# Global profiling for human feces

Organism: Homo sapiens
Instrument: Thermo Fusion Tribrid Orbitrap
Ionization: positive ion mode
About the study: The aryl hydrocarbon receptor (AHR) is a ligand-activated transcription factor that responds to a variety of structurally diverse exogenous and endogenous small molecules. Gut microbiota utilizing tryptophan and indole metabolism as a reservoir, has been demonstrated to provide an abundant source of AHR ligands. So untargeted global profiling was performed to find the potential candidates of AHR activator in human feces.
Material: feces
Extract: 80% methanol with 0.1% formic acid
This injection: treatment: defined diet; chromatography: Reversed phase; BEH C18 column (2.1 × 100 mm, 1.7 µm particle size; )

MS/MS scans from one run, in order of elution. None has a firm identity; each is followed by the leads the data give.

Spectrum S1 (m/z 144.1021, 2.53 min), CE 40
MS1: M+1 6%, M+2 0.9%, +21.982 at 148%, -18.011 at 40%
53.0390 4 C4H5+ (C3H9NO2 lost)
55.0182 6 C3H3O+ (C4H11NO lost)
55.0545 24 C4H7+ (C3H7NO2 lost)
56.0498 29 C3H6N+ (C4H8O2 lost)
56.9652 6
58.0654 13 C3H8N+ (C4H6O2 lost)
69.0702 5 C5H9+ (C2H5NO2 lost)
70.0655 44 C4H8N+ (C3H6O2 lost)
79.0544 8 C6H7+ (CH7NO2 lost)
80.0498 5 C5H6N+ (C2H8O2 lost)
81.0703 12 C6H9+ (CH5NO2 lost)
82.0656 7 C5H8N+ (C2H6O2 lost)
84.0448 15 C4H6NO+ (C3H8O lost)
84.0811 19 C5H10N+ (C2H4O2 lost)
85.0289 5 C4H5O2+ (C3H9N lost)
85.0653 5 C5H9O+ (C2H5NO lost)
89.0389 6
98.0604 14 C5H8NO+ (C2H6O lost)
98.0967 100 C6H12N+ (CH2O2 lost)
100.0760 4 C5H10NO+ (C2H4O lost)
112.0220 5
113.0296 20
126.0377 7
126.0916 93 C7H12NO+ (H2O lost)
144.1021 49 C7H14NO2+ (precursor)
Annotation: Ion formula probably C7H14NO2+. The call may need more than this one scan.

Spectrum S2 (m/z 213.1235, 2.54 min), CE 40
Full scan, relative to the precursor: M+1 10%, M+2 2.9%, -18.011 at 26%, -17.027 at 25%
53.0390 17 C4H5+
56.0498 21 C3H6N+
57.0338 26 C3H5O+
58.0530 21
67.0546 12 C5H7+
68.0497 14 C4H6N+
70.0655 40 C4H8N+
79.0545 15 C6H7+
80.0498 15 C5H6N+
82.0657 12 C5H8N+
84.0560 46
94.0654 18 C6H8N+
95.0495 14 C6H7O+
107.0608 13 C6H7N2+
117.0575 14 C8H7N+•
120.0684 32 C7H8N2+•
121.0762 98 C7H9N2+ (C3H8O3 lost)
133.0765 70 C8H9N2+ (C2H8O3 lost)
143.0607 19 C9H7N2+ (CH10O3 lost)
144.0688 23 C9H8N2+•
147.0922 20 C9H11N2+ (CH6O3 lost)
149.0714 12 C8H9N2O+ (C2H8O2 lost)
159.0926 32 C10H11N2+ (3 H2O lost)
170.0800 100
177.1027 72 C10H13N2O+ (2 H2O lost)
185.1037 63
195.1136 62 C10H15N2O2+ (H2O lost)
213.1232 28 C10H17N2O3+ (precursor)
Annotation: Likely formula C10H16N2O3 ([M+H]+, ion C10H17N2O3+).
Ranked candidates for C10H16N2O3 [M+H]+: OCCc1cnc(CCO)c(CCO)n1 (in silico) 10%; CC(O)c1nc(CCO)cnc1CCO (in silico) 5%; not listed 85%

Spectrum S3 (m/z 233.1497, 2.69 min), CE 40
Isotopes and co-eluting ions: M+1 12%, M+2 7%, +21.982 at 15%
56.0498 38 C3H6N+
57.0338 5 C3H5O+
58.0654 6 C3H8N+
69.0702 6 C5H9+
74.0603 100 C3H8NO+
86.0967 40 C5H12N+
132.1021 11 C6H14NO2+
187.1444 7 C9H19N2O2+ (CH2O2 lost)
Annotation: Likely formula C10H20N2O4 ([M+H]+, ion C10H21N2O4+). Likely class: Carboxylic acids and derivatives.
Ranked candidates for C10H20N2O4 [M+H]+: Threonylleucine, CC(C)CC(NC(=O)C(N)C(C)O)C(=O)O 30%; Thr-Ile, CCC(C)C(NC(=O)C(N)C(C)O)C(=O)O 10%; not listed 60%

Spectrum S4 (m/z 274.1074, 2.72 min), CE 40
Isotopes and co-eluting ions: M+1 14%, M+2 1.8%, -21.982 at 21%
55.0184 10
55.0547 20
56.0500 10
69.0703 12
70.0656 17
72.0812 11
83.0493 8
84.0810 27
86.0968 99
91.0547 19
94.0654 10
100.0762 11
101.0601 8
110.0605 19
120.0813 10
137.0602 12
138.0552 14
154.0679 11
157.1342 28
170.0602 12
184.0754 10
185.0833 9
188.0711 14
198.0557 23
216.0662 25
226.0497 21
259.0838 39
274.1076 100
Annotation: Tentative formulas, best first: C15H16NO4+ (90% of fragment height). The first would be C15H15NO4 as [M+H]+. If C15H16NO4+: assigned ions: 226.0497 C13H8NO3+, 216.0662 C12H10NO3+, 198.0557 C12H8NO2+, 188.0711 C11H10NO2+, 184.0754 C12H10NO+, 170.0602 C11H8NO+, 138.0552 C7H8NO2+, 137.0602 C8H9O2+, 120.0813 C8H10N+, 110.0605 C6H8NO+, 101.0601 C5H9O2+, 100.0762 C5H10NO+, 94.0654 C6H8N+, 91.0547 C7H7+, 84.0810 C5H10N+, 83.0493 C5H7O+, 72.0812 C4H10N+, 70.0656 C4H8N+, 69.0703 C5H9+, 56.0500 C3H6N+, 55.0547 C4H7+, 55.0184 C3H3O+.

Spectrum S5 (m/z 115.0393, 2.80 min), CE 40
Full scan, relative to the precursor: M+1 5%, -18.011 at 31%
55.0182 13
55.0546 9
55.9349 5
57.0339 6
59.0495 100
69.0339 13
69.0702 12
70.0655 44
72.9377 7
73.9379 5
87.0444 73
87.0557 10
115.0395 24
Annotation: Precursor loses CO to 87.0444, CH2O2 to 69.0339, C2H4O2 to 55.0182.

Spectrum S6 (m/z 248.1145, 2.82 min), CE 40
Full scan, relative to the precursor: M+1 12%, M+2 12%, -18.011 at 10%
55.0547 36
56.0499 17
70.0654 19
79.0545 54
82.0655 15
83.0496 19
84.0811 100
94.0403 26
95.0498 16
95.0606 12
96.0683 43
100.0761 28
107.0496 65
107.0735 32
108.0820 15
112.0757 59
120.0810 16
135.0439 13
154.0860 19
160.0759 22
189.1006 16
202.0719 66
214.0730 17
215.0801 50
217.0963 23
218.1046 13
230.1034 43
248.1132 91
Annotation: Precursor loses H2O to 230.1034, CH2O to 218.1046, C2H6O to 202.0719.

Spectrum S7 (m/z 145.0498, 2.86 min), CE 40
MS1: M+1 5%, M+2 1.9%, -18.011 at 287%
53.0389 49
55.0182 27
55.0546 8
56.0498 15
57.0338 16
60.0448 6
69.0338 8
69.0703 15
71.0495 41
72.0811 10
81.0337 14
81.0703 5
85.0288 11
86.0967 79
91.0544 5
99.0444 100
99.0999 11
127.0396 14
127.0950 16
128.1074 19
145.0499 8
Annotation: Precursor loses H2O to 127.0396, CH2O2 to 99.0444, CH2O2 + H2O to 81.0337, C2H2O3 to 71.0495.

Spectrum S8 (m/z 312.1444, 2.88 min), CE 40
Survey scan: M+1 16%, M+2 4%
55.0545 37 C4H7+
56.0498 22 C3H6N+
70.0657 12 C4H8N+
79.0547 8 C6H7+
82.0654 4 C5H8N+
83.0496 8 C5H7O+
84.0812 7 C5H10N+
85.0651 5 C5H9O+
91.0545 8 C7H7+
92.0623 4
93.0703 8 C7H9+
95.0496 5 C6H7O+
100.0761 24 C5H10NO+
101.0600 78 C5H9O2+
103.0547 6 C8H7+
110.0718 5
118.0866 100 C5H12NO2+
120.0573 20 C8H8O+•
121.0652 23 C8H9O+
148.0973 4 C6H14NO3+
149.0599 13 C9H9O2+
177.0558 6 C10H9O3+
195.0655 45 C10H11O4+
Annotation: Ion formula probably C15H22NO6+.
